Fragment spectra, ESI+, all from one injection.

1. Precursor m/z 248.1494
high: 124.087. mid: 57.034 [C3H5O+] 59.050 [C3H7O+] 71.049 [C4H7O+] 97.065 [C6H9O+] 99.044 [C5H7O2+] 101.060 [C5H9O2+] 123.081 [C8H11O+] 125.091. low: 90.977 91.889 111.080 [C7H11O+] 113.060 [C6H9O2+] 131.070 [C6H11O3+].
Identity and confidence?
Best ion formula, uncertain: C11H22NO5+. This scan alone may not settle the call. Estimated probability 0.73. It comes off at 215 s.

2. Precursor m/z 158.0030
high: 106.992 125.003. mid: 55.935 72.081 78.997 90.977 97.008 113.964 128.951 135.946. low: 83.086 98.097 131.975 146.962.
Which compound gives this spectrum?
Formula: undetermined. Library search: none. It comes off at 214 s.

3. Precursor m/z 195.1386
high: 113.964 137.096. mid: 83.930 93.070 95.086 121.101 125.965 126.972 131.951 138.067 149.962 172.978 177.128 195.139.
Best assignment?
C12H19O2+; most likely C12H18O2 as [M+H]+. No structure assigned. It comes off at 213 s.

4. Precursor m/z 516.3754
high: 59.050 [C3H7O+] 89.060 [C4H9O2+] 103.075 [C5H11O2+]. mid: 101.060 [C5H9O2+] 117.055 [C5H9O3+] 131.071 [C6H11O3+] 133.086 [C6H13O3+] 147.102 [C7H15O3+] 205.144 [C10H21O4+]. low: 87.044 [C4H7O2+] 90.063 161.117 [C8H17O3+] 237.242 386.798.
Identity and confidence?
C24H54NO10+; most likely C24H50O10 as [M+NH4]+. No structure assigned. Likely class: Organooxygen compounds. This scan alone may not settle the call. Estimated probability 0.82. It comes off at 209 s.

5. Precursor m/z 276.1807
high: 157.086 [C8H13O3+] 175.097 [C8H15O4+] 243.159. mid: 69.070 [C5H9+] 83.086 [C6H11+] 97.065 [C6H9O+] 111.081 [C7H11O+] 157.050. low: 115.076 [C6H11O2+] 129.091 [C7H13O2+] 139.076 [C8H11O2+] 207.138 225.148 261.169.
Annotation?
Ion formula C13H26NO5+; adduct and structure open. Estimated probability 0.91. It comes off at 214 s.

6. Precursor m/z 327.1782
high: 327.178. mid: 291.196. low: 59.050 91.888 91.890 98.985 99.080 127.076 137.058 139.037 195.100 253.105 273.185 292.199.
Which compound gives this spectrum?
Best ion formula, uncertain: C15H28NaO6+. This scan alone may not settle the call. It comes off at 212 s.

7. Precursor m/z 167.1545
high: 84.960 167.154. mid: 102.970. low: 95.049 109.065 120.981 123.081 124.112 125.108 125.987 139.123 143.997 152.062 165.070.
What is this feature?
Best ion formula, uncertain: C10H19N2+. This spectrum alone may not be enough to confirm it. Much of the strong signal is not assigned to this ion. It comes off at 214 s.

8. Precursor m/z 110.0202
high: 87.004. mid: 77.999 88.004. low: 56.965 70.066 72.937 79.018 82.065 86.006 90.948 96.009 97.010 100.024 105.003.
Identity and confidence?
Reads as magnesium adduct ion (MgC2H4N3O+). Estimated probability 0.91. It comes off at 209 s.

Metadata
Sample origin: Homo sapiens
Mass spectrometer: Q Exactive
Study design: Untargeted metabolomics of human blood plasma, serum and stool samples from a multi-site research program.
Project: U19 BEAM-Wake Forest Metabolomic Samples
Tags: Serum, Plasma, Fecal
Repository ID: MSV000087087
